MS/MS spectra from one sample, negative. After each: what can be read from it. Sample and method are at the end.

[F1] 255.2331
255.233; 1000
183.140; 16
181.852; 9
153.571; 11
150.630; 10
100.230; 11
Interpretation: Ion formula C16H31O2-; adduct and structure open. This scan alone may not settle the call. Retention time: 2.2 min. Energy setting: 77.

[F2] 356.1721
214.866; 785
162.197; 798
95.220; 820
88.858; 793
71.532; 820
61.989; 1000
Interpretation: Tentative composition C17H26NO7-. Another ion of the same compound would help confirm this. Much of the strong signal is not assigned to this ion. Retention time: 2.1 min. Energy setting: 77.

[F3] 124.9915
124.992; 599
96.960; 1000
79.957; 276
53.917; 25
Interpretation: Tentatively Isethionic acid, O=S(=O)(O)CCO or a related isomer (C2H6O4S, [M-H]-). (p = 0.52). Retention time: 2.2 min. Energy setting: 77.
Structure candidates for C2H6O4S [M-H]-, most likely first: 0.48 Isethionic acid, O=S(=O)(O)CCO; 0.23 Ethyl sulfate, CCOS(=O)(=O)O; 0.29 none of these
Peaks: 96.960 = HO4S- loss of C2H4; 124.992 = C2H5O4S- precursor

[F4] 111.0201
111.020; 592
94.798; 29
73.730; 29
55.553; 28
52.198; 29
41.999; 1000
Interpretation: Ion formula C4H3N2O2-; adduct and structure open. This scan alone may not settle the call. (p = 0.98). Retention time: 2.1 min. Energy setting: 77.
Peaks: 41.999 = CNO- loss of C3H3NO; 111.020 = C4H3N2O2- precursor

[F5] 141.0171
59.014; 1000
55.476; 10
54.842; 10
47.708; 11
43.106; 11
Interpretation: Tentative composition C4H6NaO4-. Another ion of the same compound would help confirm this. (p = 0.76). Retention time: 2.1 min. Energy setting: 77.
Peaks: 59.014 = C2H3O2- loss of C2H3NaO2

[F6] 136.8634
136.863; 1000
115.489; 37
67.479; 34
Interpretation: Reads as inorganic or metal-containing ion. This scan alone may not settle the call. (p = 0.77). Retention time: 2.1 min. Energy setting: 77.

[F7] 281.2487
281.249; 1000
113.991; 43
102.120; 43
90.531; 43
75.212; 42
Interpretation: Tentative composition C18H33O2-. This scan alone may not settle the call. Retention time: 2.1 min. Energy setting: 77.

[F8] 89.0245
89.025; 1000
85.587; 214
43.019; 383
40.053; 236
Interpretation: Ion formula C3H5O3-; adduct and structure open. This scan alone may not settle the call. Retention time: 2.1 min. Energy setting: 77.

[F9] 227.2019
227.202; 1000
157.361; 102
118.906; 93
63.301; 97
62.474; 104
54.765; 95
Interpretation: Tentative composition C14H27O2-. This scan alone may not settle the call. Retention time: 2.1 min. Energy setting: 77.

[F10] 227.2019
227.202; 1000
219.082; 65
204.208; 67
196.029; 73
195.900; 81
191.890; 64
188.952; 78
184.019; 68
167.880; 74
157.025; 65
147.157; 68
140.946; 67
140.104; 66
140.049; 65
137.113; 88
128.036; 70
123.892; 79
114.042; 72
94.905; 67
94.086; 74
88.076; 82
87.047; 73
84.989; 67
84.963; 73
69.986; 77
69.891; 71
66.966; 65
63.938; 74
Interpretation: Tentative composition C14H27O2-. May be an in-source fragment. Retention time: 2.1 min. Energy setting: 77.

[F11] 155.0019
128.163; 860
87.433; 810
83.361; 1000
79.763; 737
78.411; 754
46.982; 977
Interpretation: Tentative composition C3H7O5S-. This scan alone may not settle the call. Much of the strong signal is not assigned to this ion. Retention time: 2.1 min. Energy setting: 77.

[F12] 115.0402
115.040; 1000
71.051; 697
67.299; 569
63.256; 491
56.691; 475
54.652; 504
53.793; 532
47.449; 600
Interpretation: Ion formula C5H7O3-; adduct and structure open. This scan alone may not settle the call. Much of the strong signal is not assigned to this ion. Retention time: 2.1 min. Energy setting: 77.

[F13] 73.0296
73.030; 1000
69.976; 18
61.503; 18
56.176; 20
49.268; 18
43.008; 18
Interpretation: Tentative composition C3H5O2-. Retention time: 2.1 min. Energy setting: 77.

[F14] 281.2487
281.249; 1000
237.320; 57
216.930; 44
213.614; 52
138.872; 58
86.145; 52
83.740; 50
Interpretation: Ion formula C18H33O2-; adduct and structure open. This scan alone may not settle the call. Retention time: 2.1 min. Energy setting: 77.

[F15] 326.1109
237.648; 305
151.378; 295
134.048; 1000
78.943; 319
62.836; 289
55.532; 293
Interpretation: Tentative composition C12H16N5O6-. Retention time: 2.2 min. Energy setting: 77.

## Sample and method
Species: Escherichia coli
MS platform: Thermo Orbitrap Exploris 240
Run details: time: 0 h; dose: 4x MIC; strain: clinical isolate; material: bacterial cell pellet
Data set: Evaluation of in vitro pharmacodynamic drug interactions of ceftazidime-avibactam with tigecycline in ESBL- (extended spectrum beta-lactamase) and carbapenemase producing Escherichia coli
